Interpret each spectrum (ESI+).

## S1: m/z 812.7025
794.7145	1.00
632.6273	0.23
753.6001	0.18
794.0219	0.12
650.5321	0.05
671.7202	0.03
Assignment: Ion formula C48H94NO8+; adduct and structure open. A better scan would help confirm this. Much of the strong signal is not assigned to this ion. Retention 24.6 min.

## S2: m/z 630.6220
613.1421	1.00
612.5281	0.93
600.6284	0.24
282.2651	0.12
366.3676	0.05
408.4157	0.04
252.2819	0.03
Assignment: Ion formula C42H80NO2+; adduct and structure open. A better scan would help confirm this. Much of the strong signal is not assigned to this ion. Retention 24.6 min.

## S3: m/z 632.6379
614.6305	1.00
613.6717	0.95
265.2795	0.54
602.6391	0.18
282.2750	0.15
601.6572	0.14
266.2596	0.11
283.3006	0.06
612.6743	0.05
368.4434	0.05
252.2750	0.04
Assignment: Tentative composition C42H82NO2+. A better scan would help confirm this. Much of the strong signal is not assigned to this ion. Retention 24.7 min.

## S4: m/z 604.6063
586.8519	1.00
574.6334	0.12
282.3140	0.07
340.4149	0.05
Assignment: Ion formula C40H78NO2+; adduct and structure open. A better scan would help confirm this. Much of the strong signal is not assigned to this ion. Retention 24.7 min.

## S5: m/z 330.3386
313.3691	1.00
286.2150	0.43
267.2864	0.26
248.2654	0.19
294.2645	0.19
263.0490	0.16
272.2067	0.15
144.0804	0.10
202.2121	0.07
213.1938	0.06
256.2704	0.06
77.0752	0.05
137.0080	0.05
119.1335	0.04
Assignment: Ion formula C20H44NO2+; adduct and structure open. Much of the strong signal is not assigned to this ion. Retention 24.7 min.

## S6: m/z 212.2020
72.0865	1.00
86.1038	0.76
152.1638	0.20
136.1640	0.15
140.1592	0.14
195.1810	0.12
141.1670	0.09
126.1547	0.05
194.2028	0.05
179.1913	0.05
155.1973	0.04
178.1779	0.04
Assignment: Tentative composition C13H26NO+. Much of the strong signal is not assigned to this ion. Retention 24.8 min.

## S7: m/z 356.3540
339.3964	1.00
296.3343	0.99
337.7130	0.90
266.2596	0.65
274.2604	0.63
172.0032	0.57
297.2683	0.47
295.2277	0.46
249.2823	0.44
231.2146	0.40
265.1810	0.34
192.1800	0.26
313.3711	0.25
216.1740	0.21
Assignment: Tentative composition C22H46NO2+. Much of the strong signal is not assigned to this ion. Retention 24.8 min.

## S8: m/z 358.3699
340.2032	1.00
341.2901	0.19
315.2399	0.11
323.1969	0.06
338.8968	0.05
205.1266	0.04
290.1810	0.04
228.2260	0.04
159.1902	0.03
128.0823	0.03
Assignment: Tentative composition C22H48NO2+. Much of the strong signal is not assigned to this ion. Retention 24.9 min.

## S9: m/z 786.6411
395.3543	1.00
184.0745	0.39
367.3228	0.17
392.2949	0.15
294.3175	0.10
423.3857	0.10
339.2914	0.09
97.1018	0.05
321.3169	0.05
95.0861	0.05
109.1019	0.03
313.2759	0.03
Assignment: A weak lead: PE O-40:2, C45H88NO7P, [M+H]+. (p = 0.61). Retention 25.0 min.

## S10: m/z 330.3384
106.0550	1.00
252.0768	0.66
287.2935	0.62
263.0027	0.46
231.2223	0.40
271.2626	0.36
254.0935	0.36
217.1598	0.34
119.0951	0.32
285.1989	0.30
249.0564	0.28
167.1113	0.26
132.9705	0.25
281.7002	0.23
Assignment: Tentative composition C20H44NO2+. Much of the strong signal is not assigned to this ion. Retention 25.0 min.

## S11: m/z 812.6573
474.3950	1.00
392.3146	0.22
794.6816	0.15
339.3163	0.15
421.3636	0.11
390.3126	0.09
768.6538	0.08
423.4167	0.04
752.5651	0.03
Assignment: Ion formula C47H91NO7P+; adduct and structure open. A better scan would help confirm this. Retention 25.0 min.

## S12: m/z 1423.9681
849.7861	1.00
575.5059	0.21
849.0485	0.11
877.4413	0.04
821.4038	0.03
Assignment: Tentative composition C77H142NaO17P2+. A better scan would help confirm this. Much of the strong signal is not assigned to this ion. Retention 25.0 min.

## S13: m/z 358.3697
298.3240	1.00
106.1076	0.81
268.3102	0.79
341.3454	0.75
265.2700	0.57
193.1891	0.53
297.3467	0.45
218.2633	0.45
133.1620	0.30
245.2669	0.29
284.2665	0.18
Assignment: Ion formula C22H48NO2+; adduct and structure open. Retention 25.1 min.

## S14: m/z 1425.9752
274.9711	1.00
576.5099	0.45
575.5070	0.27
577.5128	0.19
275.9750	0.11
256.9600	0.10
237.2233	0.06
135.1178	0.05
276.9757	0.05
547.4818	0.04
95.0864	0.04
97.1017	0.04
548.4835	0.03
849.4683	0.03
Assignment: Tentative composition C77H142NaO17P2+. What was isolated is the M+2 isotope of that ion. Retention 25.1 min.

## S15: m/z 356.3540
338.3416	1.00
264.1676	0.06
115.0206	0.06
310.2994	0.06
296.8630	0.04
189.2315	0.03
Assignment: Tentative composition C22H46NO2+. Retention 25.1 min.

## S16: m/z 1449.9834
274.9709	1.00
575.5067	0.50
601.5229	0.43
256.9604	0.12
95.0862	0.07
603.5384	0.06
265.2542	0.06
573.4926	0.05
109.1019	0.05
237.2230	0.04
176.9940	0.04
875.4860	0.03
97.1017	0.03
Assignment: Tentative composition C79H144NaO17P2+. (p = 0.64). Retention 25.1 min.

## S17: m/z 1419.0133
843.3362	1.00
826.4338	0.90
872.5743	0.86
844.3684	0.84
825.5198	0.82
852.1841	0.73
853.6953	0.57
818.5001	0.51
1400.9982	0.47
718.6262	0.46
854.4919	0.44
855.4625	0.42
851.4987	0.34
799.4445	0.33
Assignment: Tentative composition C77H146NO17P2+. Much of the strong signal is not assigned to this ion. Retention 25.1 min.

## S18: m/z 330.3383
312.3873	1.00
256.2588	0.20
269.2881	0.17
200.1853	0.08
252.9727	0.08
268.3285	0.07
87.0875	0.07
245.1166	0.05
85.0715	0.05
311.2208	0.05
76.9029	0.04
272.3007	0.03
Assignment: Tentative composition C20H44NO2+. Much of the strong signal is not assigned to this ion. Retention 25.2 min.

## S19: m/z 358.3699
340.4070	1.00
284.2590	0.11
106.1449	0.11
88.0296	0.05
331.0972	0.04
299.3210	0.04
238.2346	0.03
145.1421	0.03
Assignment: Tentative composition C22H48NO2+. Much of the strong signal is not assigned to this ion. Retention 25.2 min.

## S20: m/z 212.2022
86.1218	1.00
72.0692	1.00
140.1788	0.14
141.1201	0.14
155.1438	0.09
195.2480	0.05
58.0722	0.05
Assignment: Tentative composition C13H26NO+. A better scan would help confirm this. Much of the strong signal is not assigned to this ion. Retention 25.2 min.

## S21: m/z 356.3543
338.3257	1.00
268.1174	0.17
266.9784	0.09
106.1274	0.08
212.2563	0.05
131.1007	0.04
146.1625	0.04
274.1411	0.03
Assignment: Ion formula C22H46NO2+; adduct and structure open. Much of the strong signal is not assigned to this ion. Retention 25.3 min.

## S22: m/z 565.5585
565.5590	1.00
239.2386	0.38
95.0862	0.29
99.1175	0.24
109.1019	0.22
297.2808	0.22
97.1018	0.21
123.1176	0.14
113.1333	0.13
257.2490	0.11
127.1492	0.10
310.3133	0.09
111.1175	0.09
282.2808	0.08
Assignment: By mass alone: 109.1019 C8H13+, 99.1175 C7H15+, 95.0862 C7H11+. Ranked ion formulas (unconfirmed): C37H73O3+ (score 0.84, explains 86%). The first would be C37H72O3 as [M+H]+. Retention 25.3 min.

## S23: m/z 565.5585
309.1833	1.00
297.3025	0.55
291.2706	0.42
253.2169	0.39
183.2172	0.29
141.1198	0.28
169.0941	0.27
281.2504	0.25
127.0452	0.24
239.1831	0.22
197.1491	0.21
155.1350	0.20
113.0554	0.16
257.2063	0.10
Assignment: Tentative composition C37H73O3+. Another ion of the same compound would help confirm this. Much of the strong signal is not assigned to this ion. Retention 25.3 min.

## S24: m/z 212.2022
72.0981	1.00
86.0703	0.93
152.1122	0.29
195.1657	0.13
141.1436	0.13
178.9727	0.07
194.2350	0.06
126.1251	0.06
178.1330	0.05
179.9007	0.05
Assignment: Tentative composition C13H26NO+. A better scan would help confirm this. Much of the strong signal is not assigned to this ion. Retention 25.4 min.

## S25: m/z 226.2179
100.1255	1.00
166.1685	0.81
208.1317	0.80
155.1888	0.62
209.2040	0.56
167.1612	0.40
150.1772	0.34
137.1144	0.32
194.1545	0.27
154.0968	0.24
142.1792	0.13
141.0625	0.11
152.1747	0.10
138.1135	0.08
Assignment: Tentative composition C14H28NO+. Much of the strong signal is not assigned to this ion. Retention 25.4 min.

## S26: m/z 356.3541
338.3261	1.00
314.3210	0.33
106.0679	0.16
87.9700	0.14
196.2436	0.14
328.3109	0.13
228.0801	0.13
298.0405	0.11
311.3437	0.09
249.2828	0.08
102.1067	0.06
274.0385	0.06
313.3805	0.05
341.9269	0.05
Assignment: Ion formula C22H46NO2+; adduct and structure open. Much of the strong signal is not assigned to this ion. Retention 25.4 min.

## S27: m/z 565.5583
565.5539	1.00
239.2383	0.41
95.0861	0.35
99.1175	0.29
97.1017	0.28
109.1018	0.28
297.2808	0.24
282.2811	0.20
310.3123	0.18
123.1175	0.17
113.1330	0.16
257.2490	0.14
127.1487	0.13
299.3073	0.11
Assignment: By mass alone: 99.1175 C7H15+, 97.1017 C7H13+, 95.0861 C7H11+. Ranked ion formulas (unconfirmed): C37H73O3+ (score 0.61, explains 78%). The first would be C37H72O3 as [M+H]+. Retention 25.4 min.

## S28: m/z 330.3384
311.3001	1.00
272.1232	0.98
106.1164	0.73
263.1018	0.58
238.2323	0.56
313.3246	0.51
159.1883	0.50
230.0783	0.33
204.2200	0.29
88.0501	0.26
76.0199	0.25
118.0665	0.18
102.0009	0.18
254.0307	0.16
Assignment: Tentative composition C20H44NO2+. Much of the strong signal is not assigned to this ion. Retention 25.4 min.

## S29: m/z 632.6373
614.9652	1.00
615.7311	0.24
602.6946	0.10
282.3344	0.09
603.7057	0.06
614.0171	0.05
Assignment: Ion formula C42H82NO2+; adduct and structure open. A better scan would help confirm this. Much of the strong signal is not assigned to this ion. Retention 25.5 min.

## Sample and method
Source: Homo sapiens
Acquired on: LTQ Orbitrap Velos
Study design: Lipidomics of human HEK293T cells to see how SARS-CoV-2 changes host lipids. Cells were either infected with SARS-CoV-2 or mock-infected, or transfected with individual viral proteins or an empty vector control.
Treatment: empty vector control (PLVX)
Strain: HEK293T
Time: 48 h
Material: cells
Data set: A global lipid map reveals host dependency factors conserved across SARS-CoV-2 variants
